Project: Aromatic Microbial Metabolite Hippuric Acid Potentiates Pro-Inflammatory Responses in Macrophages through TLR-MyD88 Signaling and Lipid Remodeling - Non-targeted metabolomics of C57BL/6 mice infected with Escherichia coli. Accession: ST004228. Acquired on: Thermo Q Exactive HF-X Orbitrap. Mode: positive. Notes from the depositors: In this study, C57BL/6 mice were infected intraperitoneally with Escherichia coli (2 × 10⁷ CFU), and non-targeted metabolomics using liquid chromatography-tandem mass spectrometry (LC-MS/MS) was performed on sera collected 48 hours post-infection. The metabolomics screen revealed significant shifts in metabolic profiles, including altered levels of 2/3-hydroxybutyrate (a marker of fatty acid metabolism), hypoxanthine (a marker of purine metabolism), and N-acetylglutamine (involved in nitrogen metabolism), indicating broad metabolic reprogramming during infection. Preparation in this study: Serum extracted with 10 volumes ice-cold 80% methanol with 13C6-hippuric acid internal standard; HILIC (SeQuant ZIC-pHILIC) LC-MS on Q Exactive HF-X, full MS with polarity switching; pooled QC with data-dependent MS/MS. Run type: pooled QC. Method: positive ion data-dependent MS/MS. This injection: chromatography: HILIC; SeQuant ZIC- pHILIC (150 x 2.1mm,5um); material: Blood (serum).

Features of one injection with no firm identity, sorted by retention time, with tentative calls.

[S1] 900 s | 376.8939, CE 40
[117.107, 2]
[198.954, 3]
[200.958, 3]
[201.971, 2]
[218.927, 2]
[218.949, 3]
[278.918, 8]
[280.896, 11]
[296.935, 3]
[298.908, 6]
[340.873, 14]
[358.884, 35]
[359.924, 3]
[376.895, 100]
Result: Likely inorganic or metal-containing ion. Confidence 0.80.

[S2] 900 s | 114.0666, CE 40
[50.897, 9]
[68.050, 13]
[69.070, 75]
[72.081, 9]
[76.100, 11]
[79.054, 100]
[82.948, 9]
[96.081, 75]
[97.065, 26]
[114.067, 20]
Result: Composition C4H8N3O+; not identified further. This scan alone may not settle the call. The spectrum may be mixed.

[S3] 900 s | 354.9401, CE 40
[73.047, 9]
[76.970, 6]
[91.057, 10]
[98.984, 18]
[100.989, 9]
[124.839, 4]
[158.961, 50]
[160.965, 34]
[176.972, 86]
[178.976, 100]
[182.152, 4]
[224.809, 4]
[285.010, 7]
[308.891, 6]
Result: Likely inorganic or metal-containing ion. Confidence 0.80.

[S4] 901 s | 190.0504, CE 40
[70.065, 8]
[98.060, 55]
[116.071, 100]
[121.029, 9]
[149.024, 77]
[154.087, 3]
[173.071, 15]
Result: Ion formula probably C10H8NO3+. The spectrum may be mixed.

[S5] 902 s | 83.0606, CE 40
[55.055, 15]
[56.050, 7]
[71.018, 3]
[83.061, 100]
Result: C4H7N2+; most likely C4H6N2 as [M+H]+. No structure assigned.

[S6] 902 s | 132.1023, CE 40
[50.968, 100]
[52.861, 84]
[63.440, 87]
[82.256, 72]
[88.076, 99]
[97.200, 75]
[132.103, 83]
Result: Composition C6H14NO2+; not identified further. Another ion of the same compound would help confirm this. Much of the strong signal is not assigned to this ion.

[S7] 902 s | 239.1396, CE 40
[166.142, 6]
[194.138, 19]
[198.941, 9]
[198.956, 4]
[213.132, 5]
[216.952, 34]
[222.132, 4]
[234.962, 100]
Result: Ion formula probably C12H19N2O3+. The call may need more than this one scan. Much of the strong signal is not assigned to this ion.

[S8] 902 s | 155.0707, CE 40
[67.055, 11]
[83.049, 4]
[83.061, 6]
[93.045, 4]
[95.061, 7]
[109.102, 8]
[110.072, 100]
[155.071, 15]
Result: Small ions: 110.072 C5H8N3+, 95.061 C5H7N2+, 83.061 C4H7N2+, 67.055 C5H7+. The spectrum may be mixed.

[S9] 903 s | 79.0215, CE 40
[61.011, 21] (C2H5S+ (loss of H2O))
[62.019, 5]
[62.990, 3] (CH3OS+ (loss of CH4))
[63.998, 58]
[79.021, 100] (precursor)
Result: Likely Dimethyl sulfoxide, C[S+](C)[O-] or a close isomer (C2H6OS, [M+H]+). Confidence 0.87.
Possible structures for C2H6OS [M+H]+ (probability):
Dimethyl sulfoxide, C[S+](C)[O-], p=45%
other, p=55%

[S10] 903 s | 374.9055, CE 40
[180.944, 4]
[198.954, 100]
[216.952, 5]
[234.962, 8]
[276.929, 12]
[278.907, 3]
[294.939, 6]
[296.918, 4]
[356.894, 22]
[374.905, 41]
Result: Likely inorganic or metal-containing ion. Confidence 0.80. The spectrum may be mixed.

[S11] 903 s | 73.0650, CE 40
[55.055, 27] (C4H7+ (loss of H2O))
[59.822, 13]
[73.065, 100] (precursor)
Result: Composition C4H9O+; not identified further. Another ion of the same compound would help confirm this. Confidence 0.98.

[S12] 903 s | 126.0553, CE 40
[81.045, 8]
[108.045, 21] (C6H6NO+ (loss of H2O))
[126.056, 100] (precursor)
Result: Composition C6H8NO2+; not identified further. This scan alone may not settle the call. Confidence 0.94.

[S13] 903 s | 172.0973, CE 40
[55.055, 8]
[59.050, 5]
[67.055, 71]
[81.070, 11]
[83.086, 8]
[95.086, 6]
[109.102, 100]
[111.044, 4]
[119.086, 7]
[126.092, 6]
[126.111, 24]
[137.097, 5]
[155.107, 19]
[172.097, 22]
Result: Composition C8H14NO3+; not identified further. The spectrum may be mixed.

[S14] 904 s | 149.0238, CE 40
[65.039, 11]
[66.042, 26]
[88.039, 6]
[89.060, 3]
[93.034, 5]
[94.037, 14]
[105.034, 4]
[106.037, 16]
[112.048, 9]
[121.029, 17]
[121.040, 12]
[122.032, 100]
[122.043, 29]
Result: Ion formula probably C8H5O3+. Much of the strong signal is not assigned to this ion.

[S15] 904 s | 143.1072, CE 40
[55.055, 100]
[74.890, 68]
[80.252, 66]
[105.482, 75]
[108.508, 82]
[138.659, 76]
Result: Composition C8H15O2+; not identified further. This scan alone may not settle the call. Much of the strong signal is not assigned to this ion.
